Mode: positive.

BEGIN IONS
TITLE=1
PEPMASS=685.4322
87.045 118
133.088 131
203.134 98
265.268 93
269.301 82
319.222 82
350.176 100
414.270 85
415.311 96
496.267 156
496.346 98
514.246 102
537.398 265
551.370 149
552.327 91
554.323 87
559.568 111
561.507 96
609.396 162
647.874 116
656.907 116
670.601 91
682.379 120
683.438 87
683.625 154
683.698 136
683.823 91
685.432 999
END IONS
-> Best ion formula, uncertain: C42H63NaO4P+. Another ion of the same compound would help confirm this. Observed at 12.8 min.

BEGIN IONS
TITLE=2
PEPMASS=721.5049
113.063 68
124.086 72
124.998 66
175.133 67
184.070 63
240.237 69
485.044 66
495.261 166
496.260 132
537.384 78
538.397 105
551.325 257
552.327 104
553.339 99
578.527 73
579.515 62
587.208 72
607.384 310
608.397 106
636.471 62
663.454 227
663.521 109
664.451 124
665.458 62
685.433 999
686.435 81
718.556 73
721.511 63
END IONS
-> Best ion formula, uncertain: C44H70N2O4P+. Another ion of the same compound would help confirm this. Observed at 12.9 min.

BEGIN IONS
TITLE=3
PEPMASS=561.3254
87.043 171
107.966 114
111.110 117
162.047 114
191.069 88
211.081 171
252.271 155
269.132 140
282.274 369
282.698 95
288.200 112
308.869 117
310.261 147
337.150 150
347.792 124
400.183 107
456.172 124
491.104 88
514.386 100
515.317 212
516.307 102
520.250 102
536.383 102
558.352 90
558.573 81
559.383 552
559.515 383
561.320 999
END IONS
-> Losses from the precursor: CH3NO to 516.307, CH2O2 to 515.317. Small ions: 87.043 C4H7O2+. Observed at 13.1 min.

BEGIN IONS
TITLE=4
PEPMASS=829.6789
80.943 86
114.025 88
121.098 80 C4H13N2O2+
138.134 95
155.185 77
164.011 80 C4H7NO4P+
184.074 999 C5H15NO4P+
185.080 140
191.003 121
256.956 71
292.294 79
355.779 67
365.191 68
369.355 79
432.781 71
441.229 97
540.628 76
576.532 71
591.528 100
643.562 71
647.603 86
687.621 79
689.646 182
689.753 82
716.586 70
745.127 71
749.931 85
769.463 74
END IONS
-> Best ion formula, uncertain: C47H94N2O7P+. Estimated probability 0.57. Observed at 13.3 min.

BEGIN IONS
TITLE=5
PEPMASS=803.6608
54.895 66
86.100 81
103.885 68
133.933 99
184.072 999 C5H15NO4P+
185.076 113
206.141 93
277.900 87
339.289 84 C21H39O3+
341.310 74
343.141 73
344.140 80
416.090 80
460.194 82
478.339 77
506.358 99 C26H53NO6P+
521.266 107
522.339 63
532.611 96
590.595 64
600.501 75
606.640 66
656.924 64
659.627 98
661.610 68
716.438 77
779.521 63
785.660 74 C45H90N2O6P+ (H2O lost)
END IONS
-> Best ion formula, uncertain: C45H92N2O7P+. Observed at 13.3 min.

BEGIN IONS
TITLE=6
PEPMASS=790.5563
87.025 90
93.071 111 C7H9+
135.130 95
184.073 999 C5H15NO4P+
185.078 182
238.964 84
272.968 101
290.957 103
334.274 79 C21H36NO2+
402.135 119
430.111 79
467.094 78
477.414 127 C27H57O6+
485.724 95
493.840 78
517.033 93
524.387 87 C30H55NO4P+
526.372 90 C29H52NO7+
536.223 92
605.549 106 C39H73O4+
606.569 291
607.164 90
607.573 168
626.064 74
686.547 74 C39H77NO6P+
745.318 101
787.606 85
787.662 82
END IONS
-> A weak lead: PC 34:2;O2, C42H81NO10P, [M]+. Estimated probability 0.57. Observed at 13.4 min.

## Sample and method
Study organism: Homo sapiens
Acquired on: maXis
Preparation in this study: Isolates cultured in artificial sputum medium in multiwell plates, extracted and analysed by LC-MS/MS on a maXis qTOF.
Material: culture
Medium: artificial sputum medium
Project: CF Strains ASM Media
Tags: Cystic Fibrosis, isolates, pathogen
MassIVE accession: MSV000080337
